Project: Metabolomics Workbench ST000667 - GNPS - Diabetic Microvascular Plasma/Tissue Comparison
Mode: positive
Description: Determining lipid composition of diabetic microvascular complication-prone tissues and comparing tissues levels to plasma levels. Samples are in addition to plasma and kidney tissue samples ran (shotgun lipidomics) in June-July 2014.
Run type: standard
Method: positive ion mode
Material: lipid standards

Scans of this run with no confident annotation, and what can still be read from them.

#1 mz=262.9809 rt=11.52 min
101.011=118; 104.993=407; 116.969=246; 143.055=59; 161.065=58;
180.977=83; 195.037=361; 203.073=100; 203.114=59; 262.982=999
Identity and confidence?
No annotation.

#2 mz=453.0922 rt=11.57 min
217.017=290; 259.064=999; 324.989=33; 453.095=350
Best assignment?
Ranked ion formulas (unconfirmed): C17H22N2NaO9S+, score 0.20.

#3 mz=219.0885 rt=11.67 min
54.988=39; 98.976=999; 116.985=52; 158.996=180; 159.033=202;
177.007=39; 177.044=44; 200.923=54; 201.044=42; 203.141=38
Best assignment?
Reads as metal adduct ion. Estimated probability 0.71.

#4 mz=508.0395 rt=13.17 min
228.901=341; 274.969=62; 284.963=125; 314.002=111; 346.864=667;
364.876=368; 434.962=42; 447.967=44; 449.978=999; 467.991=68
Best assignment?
No confident match or formula.

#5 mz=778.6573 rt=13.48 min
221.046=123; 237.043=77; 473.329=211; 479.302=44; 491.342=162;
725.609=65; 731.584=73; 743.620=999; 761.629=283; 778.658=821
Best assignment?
Precursor loses NH3 to 761.629, H2O + NH3 to 743.620.

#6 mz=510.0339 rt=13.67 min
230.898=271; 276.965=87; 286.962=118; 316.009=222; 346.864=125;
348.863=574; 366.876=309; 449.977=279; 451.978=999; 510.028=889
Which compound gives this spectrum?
Reads as inorganic or metal-containing ion. Estimated probability 0.80.

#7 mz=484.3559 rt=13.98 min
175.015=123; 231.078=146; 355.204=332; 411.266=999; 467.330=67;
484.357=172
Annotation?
Ranked ion formulas (unconfirmed): C26H50N3O3S+, score 0.39; C29H46N3O3+, score 0.12.

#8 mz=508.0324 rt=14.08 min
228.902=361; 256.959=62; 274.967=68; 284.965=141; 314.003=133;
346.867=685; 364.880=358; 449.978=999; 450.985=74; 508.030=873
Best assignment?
Reads as inorganic or metal-containing ion. Estimated probability 0.80.

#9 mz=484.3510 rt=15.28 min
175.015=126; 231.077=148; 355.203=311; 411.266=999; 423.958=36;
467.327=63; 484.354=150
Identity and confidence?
Ranked ion formulas (unconfirmed): C27H51NO4P+, score 0.54; C29H46N3O3+, score 0.40. Assuming C27H51NO4P+: fragments: 467.327 C27H48O4P+, 411.266 C23H40O4P+, 355.203 C19H32O4P+, 231.077 C10H16O4P+, 175.015 C6H8O4P+.

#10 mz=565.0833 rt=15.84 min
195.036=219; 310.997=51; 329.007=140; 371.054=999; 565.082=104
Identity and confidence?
Ranked ion formulas (unconfirmed): C27H22N2O8PS+, score 0.12.

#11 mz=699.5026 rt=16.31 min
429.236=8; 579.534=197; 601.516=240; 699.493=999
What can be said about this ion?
Ranked ion formulas (unconfirmed): C40H67N4O6+, score 0.10.

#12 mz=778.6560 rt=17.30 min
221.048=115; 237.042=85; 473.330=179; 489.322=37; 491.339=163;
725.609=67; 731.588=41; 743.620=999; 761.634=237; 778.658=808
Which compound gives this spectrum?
Precursor loses NH3 to 761.634, H2O + NH3 to 743.620.

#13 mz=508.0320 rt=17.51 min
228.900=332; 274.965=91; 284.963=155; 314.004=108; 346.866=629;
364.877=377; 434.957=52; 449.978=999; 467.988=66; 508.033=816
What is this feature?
Reads as inorganic or metal-containing ion. Estimated probability 0.80.

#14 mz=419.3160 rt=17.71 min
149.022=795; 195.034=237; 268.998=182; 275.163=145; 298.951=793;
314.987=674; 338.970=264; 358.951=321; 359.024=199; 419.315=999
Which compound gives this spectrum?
Tentative composition C26H43O4+. The call may need more than this one scan. Much of the strong signal is not assigned to this ion.

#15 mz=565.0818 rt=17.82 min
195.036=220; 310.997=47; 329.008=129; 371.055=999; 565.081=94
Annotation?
Ranked ion formulas (unconfirmed): C27H22N2O8PS+, score 0.11.

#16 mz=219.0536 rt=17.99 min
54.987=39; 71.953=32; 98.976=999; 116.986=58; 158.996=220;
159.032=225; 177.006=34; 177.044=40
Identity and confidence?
Reads as metal adduct ion. Estimated probability 0.60.

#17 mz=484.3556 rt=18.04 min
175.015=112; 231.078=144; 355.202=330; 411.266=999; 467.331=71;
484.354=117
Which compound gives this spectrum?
Ranked ion formulas (unconfirmed): C27H51NO4P+, score 0.75; C29H46N3O3+, score 0.17. Assuming C27H51NO4P+: peaks explained: 467.331 C27H48O4P+, 411.266 C23H40O4P+, 355.202 C19H32O4P+, 231.078 C10H16O4P+, 175.015 C6H8O4P+.

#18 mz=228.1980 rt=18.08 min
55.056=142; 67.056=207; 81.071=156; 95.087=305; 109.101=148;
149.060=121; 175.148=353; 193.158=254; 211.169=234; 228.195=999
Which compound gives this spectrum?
Low-mass fragments fit 95.087 C7H11+, 81.071 C6H9+, 67.056 C5H7+.
